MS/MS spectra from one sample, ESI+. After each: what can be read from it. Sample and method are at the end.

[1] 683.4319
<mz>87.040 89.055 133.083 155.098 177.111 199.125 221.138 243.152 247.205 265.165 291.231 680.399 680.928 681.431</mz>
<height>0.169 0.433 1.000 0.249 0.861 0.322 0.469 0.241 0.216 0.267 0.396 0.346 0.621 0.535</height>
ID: No annotation. tR 4.6 min.

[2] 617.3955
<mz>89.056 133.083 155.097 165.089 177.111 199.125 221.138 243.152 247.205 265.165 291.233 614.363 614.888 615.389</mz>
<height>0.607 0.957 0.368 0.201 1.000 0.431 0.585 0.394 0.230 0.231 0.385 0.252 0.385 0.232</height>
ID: No confident match or formula. tR 4.6 min.

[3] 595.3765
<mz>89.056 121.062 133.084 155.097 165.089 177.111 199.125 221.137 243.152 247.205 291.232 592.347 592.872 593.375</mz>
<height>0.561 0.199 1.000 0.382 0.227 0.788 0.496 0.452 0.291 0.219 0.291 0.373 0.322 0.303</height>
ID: Ion formula probably C31H56NaO9+. A better scan would help confirm this. Confidence 0.71. tR 4.7 min.
Annotated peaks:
291.232 = C19H31O2+
121.062 = C6H10NaO+
Chance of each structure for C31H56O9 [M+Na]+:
CCCCCCCCCc1ccc(OCCOCCOCCOCCOCCOCCOCCOCCO)cc1 19%
CCCCCCC(C)(C)c1ccc(OCCOCCOCCOCCOCCOCCOCCOCCO)cc1 11%
something else 70%

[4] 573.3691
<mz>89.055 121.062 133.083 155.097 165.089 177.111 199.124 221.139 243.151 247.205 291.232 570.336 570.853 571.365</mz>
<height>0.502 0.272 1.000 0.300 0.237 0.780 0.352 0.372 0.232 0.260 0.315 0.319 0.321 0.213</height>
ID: Ion formula probably C30H53O10+. A better scan would help confirm this. tR 4.7 min.

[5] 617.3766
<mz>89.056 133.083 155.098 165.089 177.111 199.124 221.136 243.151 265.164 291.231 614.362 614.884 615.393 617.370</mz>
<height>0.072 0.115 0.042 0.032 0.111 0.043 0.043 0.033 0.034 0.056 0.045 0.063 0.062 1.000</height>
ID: Ion formula probably C28H57O14+. A better scan would help confirm this. tR 4.7 min.

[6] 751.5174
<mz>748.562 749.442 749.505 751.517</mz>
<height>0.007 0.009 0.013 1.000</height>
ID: The ion is C37H76NaO13+. Another ion of the same compound would help confirm this. tR 4.8 min.

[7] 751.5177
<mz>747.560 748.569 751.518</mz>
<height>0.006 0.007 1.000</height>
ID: The ion is C37H76NaO13+. Another ion of the same compound would help confirm this. tR 4.8 min.

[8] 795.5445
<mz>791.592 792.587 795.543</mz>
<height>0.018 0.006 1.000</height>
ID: Ion formula probably C39H80NaO14+. Another ion of the same compound would help confirm this. tR 4.8 min.

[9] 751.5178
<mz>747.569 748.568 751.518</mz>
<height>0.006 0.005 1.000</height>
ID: The ion is C37H76NaO13+. Another ion of the same compound would help confirm this. tR 4.8 min.

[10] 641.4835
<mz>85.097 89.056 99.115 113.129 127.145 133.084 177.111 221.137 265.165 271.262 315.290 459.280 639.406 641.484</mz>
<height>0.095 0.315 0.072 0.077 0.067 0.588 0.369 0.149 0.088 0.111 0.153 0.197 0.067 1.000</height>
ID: The ion is C33H69O11+. tR 4.8 min.

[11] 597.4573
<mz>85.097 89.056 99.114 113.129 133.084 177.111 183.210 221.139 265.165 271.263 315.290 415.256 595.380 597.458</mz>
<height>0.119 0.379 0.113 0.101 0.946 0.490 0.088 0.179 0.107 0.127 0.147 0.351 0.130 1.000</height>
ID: C31H65O10+; most likely C31H64O10 as [M+H]+. No structure assigned. Class: Organooxygen compounds. Confidence 0.85. tR 4.8 min.
Annotated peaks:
597.458 = C31H65O10+ precursor
315.290 = C19H39O3+
271.263 = C17H35O2+
265.165 = C12H25O6+
221.139 = C10H21O5+
183.210 = C13H27+
177.111 = C8H17O4+
133.084 = C6H13O3+
Chance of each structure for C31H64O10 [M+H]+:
CCCCCCCCCCCCCOCCOCCOCCOCCOCCOCCOCCOCCOCCO 35%
CCCCCCCCCCC(C)COCCOCCOCCOCCOCCOCCOCCOCCOCCO 4%
CC(C)CCCCCCCCCCOCCOCCOCCOCCOCCOCCOCCOCCOCCO 4%
CCCCCCCC(CCCCC)OCCOCCOCCOCCOCCOCCOCCOCCOCCO 3%
something else 54%

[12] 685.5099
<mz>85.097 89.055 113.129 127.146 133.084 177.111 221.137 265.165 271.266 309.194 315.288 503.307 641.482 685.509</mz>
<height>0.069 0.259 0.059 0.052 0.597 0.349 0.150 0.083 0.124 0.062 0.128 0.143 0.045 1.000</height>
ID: Ion formula probably C35H73O12+. A better scan would help confirm this. tR 4.8 min.

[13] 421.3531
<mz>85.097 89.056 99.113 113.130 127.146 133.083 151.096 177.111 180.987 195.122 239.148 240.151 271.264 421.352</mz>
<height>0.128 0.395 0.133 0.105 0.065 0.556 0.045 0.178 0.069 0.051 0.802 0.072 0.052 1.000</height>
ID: The ion is C23H49O6+. A better scan would help confirm this. tR 4.9 min.

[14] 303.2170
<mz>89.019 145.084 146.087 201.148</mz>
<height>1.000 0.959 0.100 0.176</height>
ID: C16H31O5+; most likely C16H30O5 as [M+H]+. No structure assigned. Class: Fatty Acyls. A better scan would help confirm this. Confidence 0.92. tR 4.9 min.
Annotated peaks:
201.148 = C11H21O3+
145.084 = C7H13O3+
Chance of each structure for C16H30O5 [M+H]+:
dibutyl 2-butoxybutanedioate, CCCCOC(=O)CC(OCCCC)C(=O)OCCCC 45%
bis(2-methylpropyl) 2-(2-methylpropoxy)butanedioate, CC(C)COC(=O)CC(OCC(C)C)C(=O)OCC(C)C 13%
something else 42%

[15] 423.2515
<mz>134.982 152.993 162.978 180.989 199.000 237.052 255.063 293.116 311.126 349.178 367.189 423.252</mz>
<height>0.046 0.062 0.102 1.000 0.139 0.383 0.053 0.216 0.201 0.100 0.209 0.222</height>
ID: Likely dibutyl 2-dibutoxyphosphorylbutanedioate, CCCCOC(=O)CC(C(=O)OCCCC)P(=O)(OCCCC)OCCCC (C20H39O7P, [M+H]+). Confidence 0.76. tR 4.9 min.
Annotated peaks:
423.252 = C20H40O7P+ precursor
367.189 = C16H32O7P+ loss of C4H8
349.178 = C16H30O6P+ loss of C4H10O
311.126 = C12H24O7P+
293.116 = C12H22O6P+
255.063 = C8H16O7P+
237.052 = C8H14O6P+
199.000 = C4H8O7P+
180.989 = C4H6O6P+
162.978 = C4H4O5P+
152.993 = C3H6O5P+
Chance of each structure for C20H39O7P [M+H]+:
dibutyl 2-dibutoxyphosphorylbutanedioate, CCCCOC(=O)CC(C(=O)OCCCC)P(=O)(OCCCC)OCCCC 76%
something else 24%

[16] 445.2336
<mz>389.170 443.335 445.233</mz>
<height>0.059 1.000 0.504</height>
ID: Ion formula probably C20H39NaO7P+. Some main peaks are unassigned, so the spectrum may be mixed. tR 4.9 min.

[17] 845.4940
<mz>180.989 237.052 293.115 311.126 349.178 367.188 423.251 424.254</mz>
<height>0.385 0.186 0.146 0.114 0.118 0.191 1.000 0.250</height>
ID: Ion formula probably C40H79O14P2+. Confidence 0.66. tR 4.9 min.
Annotated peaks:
180.989 = C4H6O6P+

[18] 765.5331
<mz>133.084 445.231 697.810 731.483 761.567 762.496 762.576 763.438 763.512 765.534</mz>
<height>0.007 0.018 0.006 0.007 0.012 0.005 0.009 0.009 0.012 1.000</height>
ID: Ion formula probably C42H79NaO8P+. Another ion of the same compound would help confirm this. tR 5.0 min.

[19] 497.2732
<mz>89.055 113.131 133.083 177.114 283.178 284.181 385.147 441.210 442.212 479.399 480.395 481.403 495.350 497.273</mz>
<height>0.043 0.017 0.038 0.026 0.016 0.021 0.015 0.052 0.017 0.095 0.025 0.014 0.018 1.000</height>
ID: The ion is C24H42NaO9+. Another ion of the same compound would help confirm this. tR 5.0 min.

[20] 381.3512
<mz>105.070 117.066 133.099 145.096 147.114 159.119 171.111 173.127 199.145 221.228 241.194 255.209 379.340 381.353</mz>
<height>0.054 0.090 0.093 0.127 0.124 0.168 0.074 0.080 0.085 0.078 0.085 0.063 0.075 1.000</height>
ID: Ion formula probably C28H45+. A better scan would help confirm this. tR 5.1 min.

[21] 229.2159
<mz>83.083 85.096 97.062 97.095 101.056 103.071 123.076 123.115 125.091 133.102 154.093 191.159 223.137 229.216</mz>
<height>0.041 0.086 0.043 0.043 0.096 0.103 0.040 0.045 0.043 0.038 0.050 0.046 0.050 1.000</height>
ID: The ion is C14H29O2+. A better scan would help confirm this. tR 5.1 min.

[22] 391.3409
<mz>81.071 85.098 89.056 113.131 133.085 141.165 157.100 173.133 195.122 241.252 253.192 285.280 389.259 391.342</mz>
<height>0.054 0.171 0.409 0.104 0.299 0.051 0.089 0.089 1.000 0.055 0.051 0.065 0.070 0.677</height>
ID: Ion formula probably C22H47O5+. Confidence 0.65. tR 5.1 min.
Annotated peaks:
391.342 = C22H47O5+ precursor
285.280 = C18H37O2+
241.252 = C16H33O+
195.122 = C8H19O5+
173.133 = C13H17+
113.131 = C8H17+
81.071 = C6H9+
Chance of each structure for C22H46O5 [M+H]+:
2-[2-[2-(2-tetradecoxyethoxy)ethoxy]ethoxy]ethanol, CCCCCCCCCCCCCCOCCOCCOCCOCCO 38%
2-[2-[2-(2-tetradecan-6-yloxyethoxy)ethoxy]ethoxy]ethanol, CCCCCCCCC(CCCCC)OCCOCCOCCOCCO 4%
something else 58%

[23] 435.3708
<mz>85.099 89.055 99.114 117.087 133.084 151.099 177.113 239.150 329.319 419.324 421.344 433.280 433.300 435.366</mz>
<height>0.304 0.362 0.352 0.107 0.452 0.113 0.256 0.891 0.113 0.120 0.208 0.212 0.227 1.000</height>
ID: C24H51O6+; most likely C24H50O6 as [M+H]+. No structure assigned. tR 5.1 min.

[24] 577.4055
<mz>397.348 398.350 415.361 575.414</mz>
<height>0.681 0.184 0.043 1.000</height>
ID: Ion formula probably C34H57O7+. A better scan would help confirm this. Some main peaks are unassigned, so the spectrum may be mixed. tR 5.1 min.

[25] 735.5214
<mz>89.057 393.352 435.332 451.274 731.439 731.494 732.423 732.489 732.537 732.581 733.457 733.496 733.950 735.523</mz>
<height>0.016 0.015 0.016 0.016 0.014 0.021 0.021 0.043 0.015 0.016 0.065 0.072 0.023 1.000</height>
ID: Ion formula probably C37H76NaO12+. Another ion of the same compound would help confirm this. tR 5.1 min.

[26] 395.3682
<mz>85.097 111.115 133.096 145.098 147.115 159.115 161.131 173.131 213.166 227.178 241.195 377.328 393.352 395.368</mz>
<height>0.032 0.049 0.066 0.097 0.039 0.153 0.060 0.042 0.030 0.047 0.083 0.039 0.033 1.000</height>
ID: Ion formula probably C29H47+. A better scan would help confirm this. Confidence 0.78. tR 5.1 min.
Annotated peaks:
395.368 = C29H47+ precursor
241.195 = C18H25+
227.178 = C17H23+
173.131 = C13H17+
161.131 = C12H17+
159.115 = C12H15+
147.115 = C11H15+
111.115 = C8H15+
Chance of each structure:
Ikshusterol, CCC(CCC(C)C1CCC2C3C(O)C=C4CC(O)CCC4(C)C3CCC12C)C(C)C as [M+H-2H2O]+ 23%
CCC(CCC(C)C1CCC2C3C=CC4=CC=CCC4(C)C3CCC12C)C(C)C as [M+H]+ 11%
CCC(C=CC(C)C1CCC2C3CCC4=CC=CCC4(C)C3CCC12C)C(C)C as [M+H]+ 4%
Stigmast-4-ene-3,6-diol, CCC(CCC(C)C1CCC2C3CC(O)C4=CC(O)CCC4(C)C3CCC12C)C(C)C as [M+H-2H2O]+ 3%
something else 59%

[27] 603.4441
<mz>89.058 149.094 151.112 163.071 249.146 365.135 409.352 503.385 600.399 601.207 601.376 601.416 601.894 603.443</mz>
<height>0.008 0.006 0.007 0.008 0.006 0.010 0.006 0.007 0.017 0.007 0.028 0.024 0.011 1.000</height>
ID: Fragments with one fitting formula: 89.058 C4H9O2+. tR 5.2 min.

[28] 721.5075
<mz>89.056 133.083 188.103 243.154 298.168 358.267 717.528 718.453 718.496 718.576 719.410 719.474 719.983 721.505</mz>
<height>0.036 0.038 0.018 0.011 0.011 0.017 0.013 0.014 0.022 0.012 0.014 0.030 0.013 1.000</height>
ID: The ion is C36H74NaO12+. Another ion of the same compound would help confirm this. tR 5.2 min.

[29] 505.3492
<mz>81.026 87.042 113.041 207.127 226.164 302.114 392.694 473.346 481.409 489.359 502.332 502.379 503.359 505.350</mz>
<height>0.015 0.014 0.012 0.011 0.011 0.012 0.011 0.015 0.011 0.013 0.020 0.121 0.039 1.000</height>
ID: Fragments with one fitting formula: 87.042 C4H7O2+. tR 5.2 min.

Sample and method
Organism or sample type: Homo sapiens
Mass spectrometer: maXis
Clinical group: healthy
Material: skin
Dataset: DrugMetabolism
Accession: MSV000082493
